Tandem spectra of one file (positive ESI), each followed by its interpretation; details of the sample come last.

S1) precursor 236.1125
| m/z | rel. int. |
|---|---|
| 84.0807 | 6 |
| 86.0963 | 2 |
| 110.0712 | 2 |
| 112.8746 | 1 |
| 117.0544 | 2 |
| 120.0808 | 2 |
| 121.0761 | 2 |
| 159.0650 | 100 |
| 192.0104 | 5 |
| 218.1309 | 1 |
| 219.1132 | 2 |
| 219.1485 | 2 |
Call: [M+NH4]+ of C9H14O6, probably triacetin, CC(=O)OCC(COC(C)=O)OC(C)=O. (p = 0.88). Retention time: 1.5 min.
Structure candidates for C9H14O6 [M+NH4]+, most likely first: 88% triacetin, CC(=O)OCC(COC(C)=O)OC(C)=O; 12% none of these
Fragment ions: 159.0650: C7H11O4+

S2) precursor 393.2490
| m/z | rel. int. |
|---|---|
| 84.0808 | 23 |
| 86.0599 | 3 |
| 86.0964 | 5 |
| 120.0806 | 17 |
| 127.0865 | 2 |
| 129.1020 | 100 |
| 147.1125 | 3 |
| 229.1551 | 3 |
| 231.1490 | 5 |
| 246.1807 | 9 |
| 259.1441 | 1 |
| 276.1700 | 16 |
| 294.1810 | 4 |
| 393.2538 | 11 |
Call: Likely Phe-Lys-Val, CC(C)C(NC(=O)C(CCCCN)NC(=O)C(N)Cc1ccccc1)C(=O)O or a close isomer (C20H32N4O4, [M+H]+). Likely class: Polypeptides. (p = 0.72). Retention time: 1.7 min.
Structure candidates for C20H32N4O4 [M+H]+, most likely first: 72% Phe-Lys-Val, CC(C)C(NC(=O)C(CCCCN)NC(=O)C(N)Cc1ccccc1)C(=O)O; 28% none of these
Fragment ions: 393.2538: precursor; 294.1810: C15H24N3O3+; 276.1700: C15H22N3O2+; 246.1807: C11H24N3O3+; 231.1490: C14H19N2O+; 129.1020: C6H13N2O+; 120.0806: C8H10N+; 86.0964: C5H12N+; 84.0808: C5H10N+

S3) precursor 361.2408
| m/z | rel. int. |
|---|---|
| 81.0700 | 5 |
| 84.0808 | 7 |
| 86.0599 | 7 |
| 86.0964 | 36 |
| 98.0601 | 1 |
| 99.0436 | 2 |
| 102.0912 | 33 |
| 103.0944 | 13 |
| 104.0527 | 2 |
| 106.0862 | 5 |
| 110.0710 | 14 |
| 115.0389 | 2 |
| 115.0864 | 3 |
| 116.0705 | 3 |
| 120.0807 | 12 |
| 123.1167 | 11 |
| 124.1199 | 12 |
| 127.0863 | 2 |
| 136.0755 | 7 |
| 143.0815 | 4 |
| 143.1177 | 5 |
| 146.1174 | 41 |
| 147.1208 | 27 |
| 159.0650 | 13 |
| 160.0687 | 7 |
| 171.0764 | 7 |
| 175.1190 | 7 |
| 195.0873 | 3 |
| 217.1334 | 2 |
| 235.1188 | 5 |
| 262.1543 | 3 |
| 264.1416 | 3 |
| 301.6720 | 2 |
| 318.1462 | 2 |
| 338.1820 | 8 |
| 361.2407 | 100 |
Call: Ion C18H34NO6+, likely [M+H]+ of C18H33NO6; structure open. What was isolated is the M+1 isotope of that ion. (p = 0.84). Retention time: 1.9 min.

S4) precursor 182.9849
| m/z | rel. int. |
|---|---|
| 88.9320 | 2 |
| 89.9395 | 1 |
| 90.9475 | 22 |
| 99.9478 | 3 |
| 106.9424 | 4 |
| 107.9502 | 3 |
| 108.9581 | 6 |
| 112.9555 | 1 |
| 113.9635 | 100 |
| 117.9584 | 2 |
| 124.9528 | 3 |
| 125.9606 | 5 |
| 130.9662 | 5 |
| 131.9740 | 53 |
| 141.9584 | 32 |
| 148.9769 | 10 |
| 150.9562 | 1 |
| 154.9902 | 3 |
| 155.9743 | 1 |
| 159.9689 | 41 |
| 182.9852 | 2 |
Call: Reads as iron adduct ion (FeC5H7N2O2+). (p = 0.91). Retention time: 1.9 min.

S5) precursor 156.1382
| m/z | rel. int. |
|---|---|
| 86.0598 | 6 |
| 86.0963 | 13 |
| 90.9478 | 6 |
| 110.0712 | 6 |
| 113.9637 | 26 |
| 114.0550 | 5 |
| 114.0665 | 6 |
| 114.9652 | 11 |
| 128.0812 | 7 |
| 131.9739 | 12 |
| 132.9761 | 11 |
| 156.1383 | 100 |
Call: Ion formula probably C9H18NO+. Retention time: 2.7 min.

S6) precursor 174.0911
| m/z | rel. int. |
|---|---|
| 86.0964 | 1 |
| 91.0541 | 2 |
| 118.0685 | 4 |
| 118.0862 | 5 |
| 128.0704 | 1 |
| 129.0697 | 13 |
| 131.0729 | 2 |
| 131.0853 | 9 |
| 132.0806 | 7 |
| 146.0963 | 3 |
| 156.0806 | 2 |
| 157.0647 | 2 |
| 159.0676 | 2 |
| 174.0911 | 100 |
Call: Ion C11H12NO+, likely [M+H]+ of C11H11NO; structure open. (p = 0.73). Retention time: 2.8 min.
Fragment ions: 174.0911: precursor; 159.0676: C10H9NO+•; 157.0647: C11H9O+; 156.0806: C11H10N+; 146.0963: C10H12N+; 132.0806: C9H10N+; 131.0853: C10H11+; 129.0697: C10H9+; 91.0541: C7H7+

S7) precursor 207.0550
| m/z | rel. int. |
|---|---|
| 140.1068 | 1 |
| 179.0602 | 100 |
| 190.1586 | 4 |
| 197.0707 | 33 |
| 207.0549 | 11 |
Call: [M+H-H2O]+ of C13H8N2O2; best candidate, uncertain: phenazine-1-carboxylic acid, O=C(O)c1cccc2nc3ccccc3nc12. Likely class: Diazanaphthalenes. (p = 0.68). Retention time: 2.9 min.
Structure candidates for C13H8N2O2 [M+H-H2O]+, most likely first: 68% phenazine-1-carboxylic acid, O=C(O)c1cccc2nc3ccccc3nc12; 32% none of these
Fragment ions: 207.0549: precursor; 179.0602: C12H7N2+

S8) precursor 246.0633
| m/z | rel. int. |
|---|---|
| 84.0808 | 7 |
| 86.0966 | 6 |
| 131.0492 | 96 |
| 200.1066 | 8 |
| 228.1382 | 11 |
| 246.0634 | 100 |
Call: [M+Na]+ of C13H9N3O, probably phenazine-1-carboxamide, NC(=O)c1cccc2nc3ccccc3nc12. Likely class: Diazanaphthalenes. Another ion of the same compound would help confirm this. (p = 0.80). Retention time: 3.0 min.
Fragment ions: 246.0634: precursor; 131.0492: C9H7O+

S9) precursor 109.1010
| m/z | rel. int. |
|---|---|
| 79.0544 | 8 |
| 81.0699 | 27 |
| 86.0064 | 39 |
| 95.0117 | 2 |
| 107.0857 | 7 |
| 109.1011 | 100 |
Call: The ion is C8H13+. Retention time: 3.1 min.

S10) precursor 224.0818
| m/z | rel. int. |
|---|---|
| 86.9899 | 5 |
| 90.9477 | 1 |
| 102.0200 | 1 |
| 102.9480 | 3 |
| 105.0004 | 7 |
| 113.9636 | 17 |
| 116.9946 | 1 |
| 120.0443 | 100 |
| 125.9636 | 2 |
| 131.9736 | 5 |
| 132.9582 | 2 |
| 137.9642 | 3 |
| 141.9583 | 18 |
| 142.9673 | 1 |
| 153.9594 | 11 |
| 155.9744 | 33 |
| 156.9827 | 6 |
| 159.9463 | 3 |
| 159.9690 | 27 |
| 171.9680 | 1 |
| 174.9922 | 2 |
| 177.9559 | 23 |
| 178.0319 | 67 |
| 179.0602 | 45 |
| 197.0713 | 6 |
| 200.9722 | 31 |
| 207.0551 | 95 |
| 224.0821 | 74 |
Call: [M+H]+ of C13H9N3O; best candidate, uncertain: phenazine-1-carboxamide, NC(=O)c1cccc2nc3ccccc3nc12. A better scan would help confirm this. (p = 0.61). Retention time: 3.1 min.
Structure candidates for C13H9N3O [M+H]+, most likely first: 61% phenazine-1-carboxamide, NC(=O)c1cccc2nc3ccccc3nc12; 39% none of these
Fragment ions: 224.0821: precursor; 207.0551: C13H7N2O+; 197.0713: C12H9N2O+; 179.0602: C12H7N2+; 120.0443: C7H6NO+

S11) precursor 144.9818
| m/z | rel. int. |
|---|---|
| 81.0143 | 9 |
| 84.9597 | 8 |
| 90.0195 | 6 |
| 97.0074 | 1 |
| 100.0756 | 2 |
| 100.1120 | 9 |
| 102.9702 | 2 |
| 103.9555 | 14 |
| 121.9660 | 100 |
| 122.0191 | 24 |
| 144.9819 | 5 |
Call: Reads as inorganic or metal-containing ion. (p = 0.80). Retention time: 3.4 min.

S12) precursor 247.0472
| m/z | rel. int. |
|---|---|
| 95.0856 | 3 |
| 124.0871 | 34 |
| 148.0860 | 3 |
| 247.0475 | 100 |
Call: The ion is C13H8N2NaO2+. Another ion of the same compound would help confirm this. Retention time: 3.5 min.

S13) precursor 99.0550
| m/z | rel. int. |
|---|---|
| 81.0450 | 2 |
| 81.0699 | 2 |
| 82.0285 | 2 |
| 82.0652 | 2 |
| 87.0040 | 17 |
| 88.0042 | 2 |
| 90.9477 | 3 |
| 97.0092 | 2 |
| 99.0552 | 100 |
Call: Ion C4H7N2O+, likely [M+H]+ of C4H6N2O; structure open. Retention time: 4.9 min.

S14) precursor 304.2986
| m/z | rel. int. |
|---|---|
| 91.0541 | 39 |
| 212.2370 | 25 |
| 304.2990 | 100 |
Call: Benzododecinium, CCCCCCCCCCCC[N+](C)(C)Cc1ccccc1 or a close isomer (C21H38N, [M]+). Likely class: Benzene and substituted derivatives. (p = 0.97). Retention time: 5.0 min.
Structure candidates for C21H38N [M]+, most likely first: 97% Benzododecinium, CCCCCCCCCCCC[N+](C)(C)Cc1ccccc1; 3% none of these
Fragment ions: 304.2990: precursor; 212.2370: C14H30N+; 91.0541: C7H7+

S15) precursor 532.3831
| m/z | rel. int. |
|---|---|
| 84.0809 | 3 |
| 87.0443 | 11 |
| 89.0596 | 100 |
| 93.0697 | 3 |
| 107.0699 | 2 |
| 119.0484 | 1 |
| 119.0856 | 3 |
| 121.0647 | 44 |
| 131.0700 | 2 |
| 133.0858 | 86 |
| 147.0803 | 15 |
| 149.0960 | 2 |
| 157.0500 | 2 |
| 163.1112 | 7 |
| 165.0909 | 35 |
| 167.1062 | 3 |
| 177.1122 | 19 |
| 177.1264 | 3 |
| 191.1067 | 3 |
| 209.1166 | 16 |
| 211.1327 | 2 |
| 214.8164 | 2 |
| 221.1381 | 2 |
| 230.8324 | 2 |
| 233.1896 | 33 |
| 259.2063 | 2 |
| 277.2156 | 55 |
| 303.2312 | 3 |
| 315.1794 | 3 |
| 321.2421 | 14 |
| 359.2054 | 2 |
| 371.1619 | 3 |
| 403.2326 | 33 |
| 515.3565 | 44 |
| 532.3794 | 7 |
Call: [M+NH4]+ of C28H50O8, probably CC(C)(C)CC(C)(C)c1ccc(OCCOCCOCCOCCOCCOCCOCCO)cc1. Likely class: Benzene and substituted derivatives. (p = 0.78). Retention time: 5.3 min.
Structure candidates for C28H50O8 [M+NH4]+, most likely first: 78% CC(C)(C)CC(C)(C)c1ccc(OCCOCCOCCOCCOCCOCCOCCO)cc1; 22% none of these
Fragment ions: 532.3794: precursor; 515.3565: C28H51O8+; 403.2326: C20H35O8+; 277.2156: C18H29O2+; 233.1896: C16H25O+; 209.1166: C12H17O3+; 165.0909: C10H13O2+; 163.1112: C11H15O+; 147.0803: C10H11O+; 121.0647: C8H9O+; 87.0443: C4H7O2+

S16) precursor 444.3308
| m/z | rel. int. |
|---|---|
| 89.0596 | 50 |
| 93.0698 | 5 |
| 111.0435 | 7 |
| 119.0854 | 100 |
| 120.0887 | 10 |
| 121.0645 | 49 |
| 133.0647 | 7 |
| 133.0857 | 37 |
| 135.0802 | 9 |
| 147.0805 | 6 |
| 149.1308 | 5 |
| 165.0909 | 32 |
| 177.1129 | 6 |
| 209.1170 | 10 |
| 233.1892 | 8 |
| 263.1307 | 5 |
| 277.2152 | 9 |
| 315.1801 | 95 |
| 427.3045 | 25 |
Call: [M+NH4]+ of C24H42O6, probably CC(C)(C)CC(C)(C)c1ccc(OCCOCCOCCOCCOCCO)cc1. Likely class: Benzene and substituted derivatives. (p = 0.75). Retention time: 5.3 min.
Structure candidates for C24H42O6 [M+NH4]+, most likely first: 75% CC(C)(C)CC(C)(C)c1ccc(OCCOCCOCCOCCOCCO)cc1; 25% none of these
Fragment ions: 427.3045: C24H43O6+; 315.1801: C16H27O6+; 233.1892: C16H25O+; 209.1170: C12H17O3+; 165.0909: C10H13O2+; 147.0805: C10H11O+; 135.0802: C9H11O+; 133.0647: C9H9O+; 121.0645: C8H9O+; 119.0854: C9H11+; 111.0435: C6H7O2+; 93.0698: C7H9+

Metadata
Organism: Homo sapiens
Instrument: Q Exactive
Study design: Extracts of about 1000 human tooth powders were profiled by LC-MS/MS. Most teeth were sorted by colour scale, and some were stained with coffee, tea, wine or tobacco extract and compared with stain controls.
This injection: material: tooth powder; clinical group: no disease reported; method: C18 reverse phase, ESI positive, Q Exactive; extract: methanol-water (1:1)
Title: phase2 1000 teeth
